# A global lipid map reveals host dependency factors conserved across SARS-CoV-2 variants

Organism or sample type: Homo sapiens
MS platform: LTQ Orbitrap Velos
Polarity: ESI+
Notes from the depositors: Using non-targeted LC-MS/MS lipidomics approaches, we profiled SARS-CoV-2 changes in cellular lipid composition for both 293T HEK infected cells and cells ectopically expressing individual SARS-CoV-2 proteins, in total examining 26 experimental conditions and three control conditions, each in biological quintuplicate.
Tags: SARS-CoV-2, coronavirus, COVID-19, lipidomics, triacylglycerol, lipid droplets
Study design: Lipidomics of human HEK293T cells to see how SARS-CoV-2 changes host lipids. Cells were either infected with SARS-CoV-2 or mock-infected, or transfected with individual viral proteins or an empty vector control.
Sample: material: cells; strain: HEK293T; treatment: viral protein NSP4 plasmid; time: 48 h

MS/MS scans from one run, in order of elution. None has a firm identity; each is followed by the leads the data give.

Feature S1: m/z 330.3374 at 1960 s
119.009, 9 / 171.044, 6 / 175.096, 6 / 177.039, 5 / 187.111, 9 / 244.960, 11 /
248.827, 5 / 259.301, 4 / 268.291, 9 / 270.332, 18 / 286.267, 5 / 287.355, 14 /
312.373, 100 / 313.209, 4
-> Tentative composition C20H44NO2+. Much of the strong signal is not assigned to this ion.

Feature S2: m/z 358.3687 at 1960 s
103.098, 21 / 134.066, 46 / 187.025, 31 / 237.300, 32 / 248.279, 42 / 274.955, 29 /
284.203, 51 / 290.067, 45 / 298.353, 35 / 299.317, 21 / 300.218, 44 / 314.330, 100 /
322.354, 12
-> Tentative composition C22H48NO2+. Much of the strong signal is not assigned to this ion.

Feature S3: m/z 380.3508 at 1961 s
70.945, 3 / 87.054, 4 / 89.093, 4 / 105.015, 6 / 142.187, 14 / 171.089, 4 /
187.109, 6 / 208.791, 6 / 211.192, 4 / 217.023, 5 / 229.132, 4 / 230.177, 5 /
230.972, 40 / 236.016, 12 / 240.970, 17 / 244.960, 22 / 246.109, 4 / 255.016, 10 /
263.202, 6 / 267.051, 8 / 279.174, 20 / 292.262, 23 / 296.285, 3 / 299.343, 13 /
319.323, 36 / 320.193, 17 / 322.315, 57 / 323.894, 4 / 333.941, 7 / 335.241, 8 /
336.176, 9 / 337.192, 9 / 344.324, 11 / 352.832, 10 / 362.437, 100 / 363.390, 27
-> Tentative composition C22H47NNaO2+. Another ion of the same compound would help confirm this.

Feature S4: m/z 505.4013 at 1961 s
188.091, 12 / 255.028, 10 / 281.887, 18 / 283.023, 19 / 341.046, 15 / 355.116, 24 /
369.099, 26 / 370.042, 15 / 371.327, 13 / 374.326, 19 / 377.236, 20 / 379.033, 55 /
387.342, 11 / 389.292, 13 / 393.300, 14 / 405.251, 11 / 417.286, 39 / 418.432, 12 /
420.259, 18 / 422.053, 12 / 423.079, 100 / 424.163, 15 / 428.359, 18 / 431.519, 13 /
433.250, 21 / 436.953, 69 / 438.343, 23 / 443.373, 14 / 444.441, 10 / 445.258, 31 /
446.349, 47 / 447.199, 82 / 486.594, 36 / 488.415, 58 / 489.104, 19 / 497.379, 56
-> Tentative composition C30H53N2O4+. This scan alone may not settle the call. Much of the strong signal is not assigned to this ion.

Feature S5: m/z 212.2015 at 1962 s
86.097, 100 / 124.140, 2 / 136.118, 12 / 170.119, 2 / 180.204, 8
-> Tentative composition C13H26NO+. Confidence 0.88.
Annotated peaks: 86.097 C5H12N+

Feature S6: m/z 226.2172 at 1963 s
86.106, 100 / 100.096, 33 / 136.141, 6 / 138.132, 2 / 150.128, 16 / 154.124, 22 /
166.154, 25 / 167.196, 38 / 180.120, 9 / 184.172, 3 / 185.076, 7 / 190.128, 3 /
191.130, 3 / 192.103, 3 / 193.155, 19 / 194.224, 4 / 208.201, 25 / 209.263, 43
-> Tentative composition C14H28NO+. This scan alone may not settle the call. Much of the strong signal is not assigned to this ion.

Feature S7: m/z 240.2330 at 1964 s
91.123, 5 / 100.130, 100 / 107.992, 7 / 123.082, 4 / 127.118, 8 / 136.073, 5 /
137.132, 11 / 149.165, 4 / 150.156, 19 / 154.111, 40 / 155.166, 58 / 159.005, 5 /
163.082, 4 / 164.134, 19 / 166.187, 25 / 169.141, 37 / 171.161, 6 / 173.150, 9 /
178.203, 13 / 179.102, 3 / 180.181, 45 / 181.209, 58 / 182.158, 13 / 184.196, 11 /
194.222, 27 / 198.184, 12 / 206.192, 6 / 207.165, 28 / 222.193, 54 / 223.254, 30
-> Tentative composition C15H30NO+. This scan alone may not settle the call. Much of the strong signal is not assigned to this ion.

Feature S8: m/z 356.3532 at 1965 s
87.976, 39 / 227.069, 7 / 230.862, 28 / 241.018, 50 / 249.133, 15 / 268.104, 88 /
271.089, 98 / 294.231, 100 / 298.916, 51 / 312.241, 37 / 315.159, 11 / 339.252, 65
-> Tentative composition C22H46NO2+. Much of the strong signal is not assigned to this ion.

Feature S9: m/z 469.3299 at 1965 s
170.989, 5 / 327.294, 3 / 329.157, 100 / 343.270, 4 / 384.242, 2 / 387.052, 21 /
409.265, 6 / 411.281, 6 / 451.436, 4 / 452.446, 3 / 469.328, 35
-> Tentative composition C28H46NaO4+. This scan alone may not settle the call. Much of the strong signal is not assigned to this ion.

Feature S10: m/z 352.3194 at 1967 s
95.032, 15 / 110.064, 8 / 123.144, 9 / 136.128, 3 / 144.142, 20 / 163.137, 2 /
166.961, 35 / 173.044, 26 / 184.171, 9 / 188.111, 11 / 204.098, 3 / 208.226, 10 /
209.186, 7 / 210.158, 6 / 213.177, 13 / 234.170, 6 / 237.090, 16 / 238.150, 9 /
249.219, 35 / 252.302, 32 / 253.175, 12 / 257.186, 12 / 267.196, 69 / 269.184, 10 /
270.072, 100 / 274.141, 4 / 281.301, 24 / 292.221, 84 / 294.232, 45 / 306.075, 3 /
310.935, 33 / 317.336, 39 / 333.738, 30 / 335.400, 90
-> Tentative composition C20H43NNaO2+. Another ion of the same compound would help confirm this. Much of the strong signal is not assigned to this ion.

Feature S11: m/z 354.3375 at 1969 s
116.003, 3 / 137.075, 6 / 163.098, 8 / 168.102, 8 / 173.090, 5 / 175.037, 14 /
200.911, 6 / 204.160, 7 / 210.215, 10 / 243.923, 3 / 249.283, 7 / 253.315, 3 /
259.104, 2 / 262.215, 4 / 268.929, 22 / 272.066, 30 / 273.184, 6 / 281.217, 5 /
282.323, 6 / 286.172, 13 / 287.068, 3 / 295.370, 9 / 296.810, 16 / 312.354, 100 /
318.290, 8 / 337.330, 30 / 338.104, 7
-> Tentative composition C22H44NO2+. This scan alone may not settle the call. Much of the strong signal is not assigned to this ion.

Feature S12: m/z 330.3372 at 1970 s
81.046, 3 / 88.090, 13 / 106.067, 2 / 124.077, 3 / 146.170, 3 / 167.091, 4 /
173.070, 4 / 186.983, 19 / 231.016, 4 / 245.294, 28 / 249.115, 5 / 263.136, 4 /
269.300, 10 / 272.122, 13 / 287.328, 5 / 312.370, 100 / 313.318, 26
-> Tentative composition C20H44NO2+. Much of the strong signal is not assigned to this ion.

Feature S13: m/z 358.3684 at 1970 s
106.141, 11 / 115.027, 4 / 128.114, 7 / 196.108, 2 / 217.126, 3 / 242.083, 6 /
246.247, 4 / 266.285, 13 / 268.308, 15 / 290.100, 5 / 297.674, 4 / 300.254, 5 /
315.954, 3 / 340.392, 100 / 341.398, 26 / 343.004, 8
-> Tentative composition C22H48NO2+.

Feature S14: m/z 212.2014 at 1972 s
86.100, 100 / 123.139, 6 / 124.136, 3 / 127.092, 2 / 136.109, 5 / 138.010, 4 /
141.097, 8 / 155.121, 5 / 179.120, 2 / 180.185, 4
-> Tentative composition C13H26NO+. Much of the strong signal is not assigned to this ion.

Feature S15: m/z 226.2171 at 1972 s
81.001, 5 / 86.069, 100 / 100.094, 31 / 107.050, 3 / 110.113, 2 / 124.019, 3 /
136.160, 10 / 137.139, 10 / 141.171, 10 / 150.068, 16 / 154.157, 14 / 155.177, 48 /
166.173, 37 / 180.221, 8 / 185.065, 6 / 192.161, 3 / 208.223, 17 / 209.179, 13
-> Tentative composition C14H28NO+. This scan alone may not settle the call. Much of the strong signal is not assigned to this ion.

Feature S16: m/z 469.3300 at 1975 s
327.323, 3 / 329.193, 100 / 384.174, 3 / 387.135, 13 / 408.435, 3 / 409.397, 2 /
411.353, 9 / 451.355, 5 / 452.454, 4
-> Tentative composition C28H46NaO4+. This scan alone may not settle the call. Much of the strong signal is not assigned to this ion.
